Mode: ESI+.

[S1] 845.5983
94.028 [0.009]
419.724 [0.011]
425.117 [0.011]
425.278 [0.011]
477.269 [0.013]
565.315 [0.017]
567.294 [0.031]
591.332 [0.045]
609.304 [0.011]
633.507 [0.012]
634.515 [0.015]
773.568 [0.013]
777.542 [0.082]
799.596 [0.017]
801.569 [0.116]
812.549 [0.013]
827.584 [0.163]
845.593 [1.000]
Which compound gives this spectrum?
Tentative composition C54H77N4O4+. RT = 10.6 min.
Annotated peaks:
  845.593 = precursor
  827.584 = C54H75N4O3+ loss of H2O
  801.569 = C52H73N4O3+ loss of C2H4O
  777.542 = C50H71N3O4+•
  633.507 = C46H65O+
  591.332 = C37H43N4O3+
  567.294 = C34H39N4O4+
  565.315 = C35H41N4O3+
  425.117 = C30H17O3+

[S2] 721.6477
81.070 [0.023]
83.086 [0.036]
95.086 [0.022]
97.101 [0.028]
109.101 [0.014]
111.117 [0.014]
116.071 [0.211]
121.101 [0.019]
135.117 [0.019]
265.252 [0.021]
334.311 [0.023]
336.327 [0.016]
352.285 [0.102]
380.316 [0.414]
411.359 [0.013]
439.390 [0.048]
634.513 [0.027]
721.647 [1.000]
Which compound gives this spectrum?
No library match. Candidate ion formulas, none certain: C44H85N2O5+ (score 0.18, explains 96%). Small ions: 116.071 C5H10NO2+, 97.101 C7H13+, 95.086 C7H11+, 83.086 C6H11+, 81.070 C6H9+. RT = 10.6 min

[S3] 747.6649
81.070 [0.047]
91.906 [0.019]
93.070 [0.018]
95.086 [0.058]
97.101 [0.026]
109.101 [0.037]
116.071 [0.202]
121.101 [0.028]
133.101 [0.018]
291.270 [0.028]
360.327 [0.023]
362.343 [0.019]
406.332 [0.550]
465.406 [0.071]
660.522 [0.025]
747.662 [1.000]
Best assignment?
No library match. Formula: undetermined. Small ions: 121.101 C9H13+, 116.071 C5H10NO2+, 109.101 C8H13+, 95.086 C7H11+, 81.070 C6H9+. RT = 10.6 min

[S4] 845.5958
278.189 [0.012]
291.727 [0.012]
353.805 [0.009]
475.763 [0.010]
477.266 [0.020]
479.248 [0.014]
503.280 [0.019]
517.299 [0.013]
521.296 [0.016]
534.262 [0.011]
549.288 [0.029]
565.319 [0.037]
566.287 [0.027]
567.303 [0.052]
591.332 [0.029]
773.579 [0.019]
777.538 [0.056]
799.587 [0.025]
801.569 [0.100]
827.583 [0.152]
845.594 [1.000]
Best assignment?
Tentative composition C54H77N4O4+. RT = 10.6 min.
Annotated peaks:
  845.594 = precursor
  827.583 = C54H75N4O3+ loss of H2O
  801.569 = C52H73N4O3+ loss of C2H4O
  799.587 = C53H75N4O2+ loss of CH2O2
  591.332 = C37H43N4O3+
  566.287 = C34H38N4O4+•
  565.319 = C35H41N4O3+
  549.288 = C34H37N4O3+
  534.262 = C35H36NO4+
  503.280 = C33H35N4O+
  477.266 = C31H33N4O+

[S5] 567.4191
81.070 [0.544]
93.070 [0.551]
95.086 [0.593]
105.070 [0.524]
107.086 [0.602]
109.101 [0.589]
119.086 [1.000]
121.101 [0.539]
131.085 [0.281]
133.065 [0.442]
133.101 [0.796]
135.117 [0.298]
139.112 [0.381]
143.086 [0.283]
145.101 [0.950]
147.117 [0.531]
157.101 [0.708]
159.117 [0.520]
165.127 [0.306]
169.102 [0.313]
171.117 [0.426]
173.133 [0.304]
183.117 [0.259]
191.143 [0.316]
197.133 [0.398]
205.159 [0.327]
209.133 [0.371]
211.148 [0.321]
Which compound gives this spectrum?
C40H55O2+; most likely C40H54O2 as [M+H]+. No structure assigned. Likely class: Prenol lipids. RT = 10.6 min.
Annotated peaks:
  211.148 = C16H19+
  209.133 = C16H17+
  205.159 = C14H21O+
  197.133 = C15H17+
  191.143 = C13H19O+
  183.117 = C14H15+
  173.133 = C13H17+
  171.117 = C13H15+
  169.102 = C13H13+
  165.127 = C11H17O+
  159.117 = C12H15+
  157.101 = C12H13+
  147.117 = C11H15+
  145.101 = C11H13+
  143.086 = C11H11+
  139.112 = C9H15O+
  135.117 = C10H15+
  133.101 = C10H13+
  133.065 = C9H9O+
  131.085 = C10H11+
  121.101 = C9H13+
  119.086 = C9H11+
  109.101 = C8H13+
  107.086 = C8H11+
  105.070 = C8H9+
  95.086 = C7H11+
  93.070 = C7H9+
  81.070 = C6H9+

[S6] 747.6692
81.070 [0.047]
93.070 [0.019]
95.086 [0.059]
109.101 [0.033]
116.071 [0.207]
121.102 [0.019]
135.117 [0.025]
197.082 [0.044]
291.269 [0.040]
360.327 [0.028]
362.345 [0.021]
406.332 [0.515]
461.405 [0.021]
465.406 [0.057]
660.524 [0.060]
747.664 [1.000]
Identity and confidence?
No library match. Formula: undetermined. Small ions: 116.071 C5H10NO2+, 109.101 C8H13+, 95.086 C7H11+, 81.070 C6H9+. RT = 10.7 min

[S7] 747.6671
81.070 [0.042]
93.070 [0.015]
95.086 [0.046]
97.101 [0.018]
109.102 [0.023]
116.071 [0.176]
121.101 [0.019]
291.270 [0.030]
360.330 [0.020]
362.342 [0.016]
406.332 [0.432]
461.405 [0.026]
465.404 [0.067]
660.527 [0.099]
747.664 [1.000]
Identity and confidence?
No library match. Formula: undetermined. Small ions: 116.071 C5H10NO2+, 109.102 C8H13+, 95.086 C7H11+, 81.070 C6H9+. RT = 10.7 min

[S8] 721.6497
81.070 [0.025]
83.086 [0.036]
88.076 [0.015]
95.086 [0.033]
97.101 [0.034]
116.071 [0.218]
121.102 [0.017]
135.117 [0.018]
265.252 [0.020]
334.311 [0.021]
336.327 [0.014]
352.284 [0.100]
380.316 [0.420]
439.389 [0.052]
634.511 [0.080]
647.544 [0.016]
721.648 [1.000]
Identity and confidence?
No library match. Formula: undetermined. Small ions: 116.071 C5H10NO2+, 97.101 C7H13+, 95.086 C7H11+, 83.086 C6H11+, 81.070 C6H9+. RT = 10.7 min

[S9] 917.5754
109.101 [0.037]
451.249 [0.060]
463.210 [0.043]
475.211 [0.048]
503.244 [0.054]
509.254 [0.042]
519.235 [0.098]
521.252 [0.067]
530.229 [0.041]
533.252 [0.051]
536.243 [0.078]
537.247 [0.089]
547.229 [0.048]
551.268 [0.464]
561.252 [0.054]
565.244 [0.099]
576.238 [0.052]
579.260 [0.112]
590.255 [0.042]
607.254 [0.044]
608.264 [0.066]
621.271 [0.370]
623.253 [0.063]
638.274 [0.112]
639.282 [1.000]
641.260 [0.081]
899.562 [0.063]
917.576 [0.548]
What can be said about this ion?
Tentative composition C56H77N4O7+. This scan alone may not settle the call. RT = 10.7 min.
Annotated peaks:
  917.576 = precursor
  639.282 = C36H39N4O7+
  638.274 = C36H38N4O7+•
  623.253 = C35H35N4O7+
  621.271 = C36H37N4O6+
  608.264 = C37H38NO7+
  607.254 = C35H35N4O6+
  590.255 = C37H36NO6+
  579.260 = C34H35N4O5+
  576.238 = C36H34NO6+
  565.244 = C33H33N4O5+
  561.252 = C34H33N4O4+
  551.268 = C33H35N4O4+
  536.243 = C34H34NO5+
  533.252 = C32H37O7+
  530.229 = C30H32N3O6+
  521.252 = C31H37O7+
Possible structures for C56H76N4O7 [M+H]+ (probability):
  0.31 C=Cc1c(C)c2cc3nc(c4c5nc(cc6[nH]c(cc1[nH]2)c(C)c6CC)C(C)=C5C(=O)OC4(OC)C(=O)OC)C(CCC(=O)OCC=C(C)CCCC(C)CCCC(C)CCCC(C)C)C3C
  0.07 C=Cc1c2[nH]c(c1C)C=C1N=C(C(=C(O)C(=O)OC)C3=NC(=CC4=NC(=C2)C(C)=C4CC)C(C)=C3C(=O)OC)C(CCC(=O)OCC=C(C)CCCC(C)CCCC(C)CCCC(C)C)C1C
  0.62 something else

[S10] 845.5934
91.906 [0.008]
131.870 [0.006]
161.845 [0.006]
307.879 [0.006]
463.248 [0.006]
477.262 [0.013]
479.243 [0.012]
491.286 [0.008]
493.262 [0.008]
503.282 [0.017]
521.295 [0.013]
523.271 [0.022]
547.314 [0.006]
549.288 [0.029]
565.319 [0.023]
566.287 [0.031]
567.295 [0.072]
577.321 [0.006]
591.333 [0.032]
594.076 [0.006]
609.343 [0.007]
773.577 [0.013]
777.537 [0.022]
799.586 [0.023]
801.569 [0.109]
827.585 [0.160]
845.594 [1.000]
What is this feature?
Tentative composition C54H77N4O4+. RT = 10.7 min.
Annotated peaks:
  845.594 = precursor
  827.585 = C54H75N4O3+ loss of H2O
  801.569 = C52H73N4O3+ loss of C2H4O
  799.586 = C53H75N4O2+ loss of CH2O2
  773.577 = C51H73N4O2+ loss of C3H4O2
  609.343 = C37H45N4O4+
  591.333 = C37H43N4O3+
  567.295 = C34H39N4O4+
  566.287 = C34H38N4O4+•
  565.319 = C35H41N4O3+
  549.288 = C34H37N4O3+
  523.271 = C32H35N4O3+
  503.282 = C33H35N4O+
  479.243 = C30H31N4O2+

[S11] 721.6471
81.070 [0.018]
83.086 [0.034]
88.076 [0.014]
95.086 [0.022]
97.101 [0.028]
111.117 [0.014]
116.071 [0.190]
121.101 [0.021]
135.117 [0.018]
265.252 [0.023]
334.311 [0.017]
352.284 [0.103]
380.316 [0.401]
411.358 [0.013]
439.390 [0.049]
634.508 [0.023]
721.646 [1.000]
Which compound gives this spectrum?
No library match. Candidate ion formulas, none certain: C44H85N2O5+ (score 0.28, explains 96%). Small ions: 121.101 C9H13+, 116.071 C5H10NO2+, 97.101 C7H13+, 95.086 C7H11+, 83.086 C6H11+. RT = 10.7 min

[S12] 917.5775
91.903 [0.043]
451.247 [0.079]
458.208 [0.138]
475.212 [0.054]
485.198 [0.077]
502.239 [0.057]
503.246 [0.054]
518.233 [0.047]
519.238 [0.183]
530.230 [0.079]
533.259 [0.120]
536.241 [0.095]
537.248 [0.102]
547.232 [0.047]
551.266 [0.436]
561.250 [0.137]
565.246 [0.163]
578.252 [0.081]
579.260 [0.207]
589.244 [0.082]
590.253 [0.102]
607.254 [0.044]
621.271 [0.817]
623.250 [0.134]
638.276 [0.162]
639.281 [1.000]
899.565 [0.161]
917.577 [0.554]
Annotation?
Tentative composition C56H77N4O7+. This scan alone may not settle the call. RT = 10.8 min.
Annotated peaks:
  917.577 = precursor
  899.565 = C56H75N4O6+ loss of H2O
  639.281 = C36H39N4O7+
  638.276 = C36H38N4O7+•
  623.250 = C35H35N4O7+
  621.271 = C36H37N4O6+
  607.254 = C35H35N4O6+
  590.253 = C37H36NO6+
  589.244 = C35H33N4O5+
  579.260 = C34H35N4O5+
  578.252 = C36H36NO6+
  565.246 = C33H33N4O5+
  561.250 = C34H33N4O4+
  551.266 = C33H35N4O4+
  533.259 = C35H35NO4+•
  530.230 = C30H32N3O6+
  518.233 = C34H32NO4+
  502.239 = C34H32NO3+
  458.208 = C27H28N3O4+
  451.247 = C28H35O5+
Possible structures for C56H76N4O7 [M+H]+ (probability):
  0.31 C=Cc1c(C)c2cc3nc(c4c5nc(cc6[nH]c(cc1[nH]2)c(C)c6CC)C(C)=C5C(=O)OC4(OC)C(=O)OC)C(CCC(=O)OCC=C(C)CCCC(C)CCCC(C)CCCC(C)C)C3C
  0.07 C=Cc1c2[nH]c(c1C)C=C1N=C(C(=C(O)C(=O)OC)C3=NC(=CC4=NC(=C2)C(C)=C4CC)C(C)=C3C(=O)OC)C(CCC(=O)OCC=C(C)CCCC(C)CCCC(C)CCCC(C)C)C1C
  0.62 something else

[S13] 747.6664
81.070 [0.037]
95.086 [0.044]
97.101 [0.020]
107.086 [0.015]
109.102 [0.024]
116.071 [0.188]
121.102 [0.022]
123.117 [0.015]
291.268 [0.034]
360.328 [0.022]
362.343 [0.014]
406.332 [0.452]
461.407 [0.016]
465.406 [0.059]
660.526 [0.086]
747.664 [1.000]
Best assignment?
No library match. Formula: undetermined. Small ions: 116.071 C5H10NO2+, 109.102 C8H13+, 95.086 C7H11+, 81.070 C6H9+. RT = 10.8 min

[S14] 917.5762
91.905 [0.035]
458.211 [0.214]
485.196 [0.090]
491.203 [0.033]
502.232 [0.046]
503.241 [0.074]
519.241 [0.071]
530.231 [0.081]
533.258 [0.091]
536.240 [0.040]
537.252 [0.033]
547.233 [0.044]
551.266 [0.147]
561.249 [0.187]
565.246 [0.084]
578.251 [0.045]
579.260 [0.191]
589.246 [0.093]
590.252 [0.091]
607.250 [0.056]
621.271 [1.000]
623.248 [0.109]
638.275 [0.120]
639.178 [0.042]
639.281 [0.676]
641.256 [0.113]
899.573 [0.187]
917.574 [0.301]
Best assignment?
Tentative composition C56H77N4O7+. RT = 10.9 min.
Annotated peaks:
  917.574 = precursor
  899.573 = C56H75N4O6+ loss of H2O
  639.281 = C36H39N4O7+
  638.275 = C36H38N4O7+•
  623.248 = C35H35N4O7+
  621.271 = C36H37N4O6+
  590.252 = C37H36NO6+
  589.246 = C35H33N4O5+
  579.260 = C34H35N4O5+
  565.246 = C33H33N4O5+
  561.249 = C34H33N4O4+
  551.266 = C33H35N4O4+
  547.233 = C33H31N4O4+
  533.258 = C33H33N4O3+
  502.232 = C29H32N3O5+
Possible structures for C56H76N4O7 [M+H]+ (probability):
  0.05 C=Cc1c(C)c2cc3nc(c4c5nc(cc6[nH]c(cc1[nH]2)c(C)c6CC)C(C)=C5C(=O)OC4(OC)C(=O)OC)C(CCC(=O)OCC=C(C)CCCC(C)CCCC(C)CCCC(C)C)C3C
  0.05 C=Cc1c2[nH]c(c1C)C=C1N=C(C(=C(O)C(=O)OC)C3=NC(=CC4=NC(=C2)C(C)=C4CC)C(C)=C3C(=O)OC)C(CCC(=O)OCC=C(C)CCCC(C)CCCC(C)CCCC(C)C)C1C
  0.90 something else

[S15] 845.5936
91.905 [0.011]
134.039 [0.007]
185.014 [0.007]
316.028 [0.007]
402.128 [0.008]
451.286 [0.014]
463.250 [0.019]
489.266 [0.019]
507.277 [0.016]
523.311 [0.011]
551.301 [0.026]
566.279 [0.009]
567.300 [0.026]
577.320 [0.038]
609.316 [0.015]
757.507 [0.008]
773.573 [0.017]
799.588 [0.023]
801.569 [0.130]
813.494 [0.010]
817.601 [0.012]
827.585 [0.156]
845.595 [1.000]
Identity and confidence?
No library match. Formula: undetermined. Mass differences fit H2O to 827.585, CH2O2 to 799.588. RT = 10.9 min

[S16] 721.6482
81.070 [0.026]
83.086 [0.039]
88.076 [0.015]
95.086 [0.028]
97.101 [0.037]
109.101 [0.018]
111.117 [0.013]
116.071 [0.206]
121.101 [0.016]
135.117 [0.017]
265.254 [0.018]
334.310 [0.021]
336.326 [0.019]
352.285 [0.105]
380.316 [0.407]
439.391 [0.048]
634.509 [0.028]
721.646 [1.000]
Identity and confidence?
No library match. Candidate ion formulas, none certain: C44H85N2O5+ (score 0.12, explains 96%). Small ions: 116.071 C5H10NO2+, 97.101 C7H13+, 95.086 C7H11+, 83.086 C6H11+, 81.070 C6H9+. RT = 10.9 min

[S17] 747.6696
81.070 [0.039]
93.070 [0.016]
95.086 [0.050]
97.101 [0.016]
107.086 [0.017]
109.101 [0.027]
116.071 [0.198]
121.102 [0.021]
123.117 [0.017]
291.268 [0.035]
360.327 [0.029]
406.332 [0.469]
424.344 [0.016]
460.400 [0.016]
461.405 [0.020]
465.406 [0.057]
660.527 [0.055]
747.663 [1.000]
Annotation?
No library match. Formula: undetermined. Small ions: 116.071 C5H10NO2+, 109.101 C8H13+, 95.086 C7H11+, 81.070 C6H9+. RT = 10.9 min

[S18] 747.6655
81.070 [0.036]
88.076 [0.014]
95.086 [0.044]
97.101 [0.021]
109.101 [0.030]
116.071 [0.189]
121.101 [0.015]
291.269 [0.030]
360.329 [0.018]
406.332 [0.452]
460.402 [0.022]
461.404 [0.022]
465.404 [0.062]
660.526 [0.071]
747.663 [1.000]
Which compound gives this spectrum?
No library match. Formula: undetermined. Small ions: 116.071 C5H10NO2+, 109.101 C8H13+, 95.086 C7H11+, 81.070 C6H9+. RT = 10.9 min

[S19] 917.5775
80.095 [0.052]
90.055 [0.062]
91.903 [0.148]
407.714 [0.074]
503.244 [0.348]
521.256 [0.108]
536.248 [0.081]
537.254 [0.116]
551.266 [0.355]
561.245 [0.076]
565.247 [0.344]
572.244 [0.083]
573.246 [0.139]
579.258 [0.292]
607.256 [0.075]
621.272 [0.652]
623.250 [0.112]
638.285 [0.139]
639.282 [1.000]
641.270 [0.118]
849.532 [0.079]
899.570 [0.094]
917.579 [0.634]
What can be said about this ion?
C56H77N4O7+; most likely C56H76N4O7 as [M+H]+. No structure assigned. RT = 11.0 min.
Annotated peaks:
  917.579 = precursor
  899.570 = C56H75N4O6+ loss of H2O
  849.532 = C55H69N4O4+ loss of CH8O3
  639.282 = C36H39N4O7+
  638.285 = C37H40N3O7+
  623.250 = C35H35N4O7+
  621.272 = C36H37N4O6+
  607.256 = C35H35N4O6+
  573.246 = C32H35N3O7+•
  572.244 = C37H34NO5+
  565.247 = C33H33N4O5+
  551.266 = C33H35N4O4+
  537.254 = C34H35NO5+•
  90.055 = C3H8NO2+
Possible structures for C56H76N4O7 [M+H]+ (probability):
  0.49 C=Cc1c(C)c2cc3nc(c4c5nc(cc6[nH]c(cc1[nH]2)c(C)c6CC)C(C)=C5C(=O)OC4(OC)C(=O)OC)C(CCC(=O)OCC=C(C)CCCC(C)CCCC(C)CCCC(C)C)C3C
  0.11 C=Cc1c2[nH]c(c1C)C=C1N=C(C(=C(O)C(=O)OC)C3=NC(=CC4=NC(=C2)C(C)=C4CC)C(C)=C3C(=O)OC)C(CCC(=O)OCC=C(C)CCCC(C)CCCC(C)CCCC(C)C)C1C
  0.40 something else

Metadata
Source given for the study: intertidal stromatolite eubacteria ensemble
MS platform: Q Exactive
Preparation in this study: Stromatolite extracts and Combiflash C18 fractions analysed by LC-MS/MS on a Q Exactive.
Sample: material: stromatolite; flag: 10; setting: intertidal pool
Project: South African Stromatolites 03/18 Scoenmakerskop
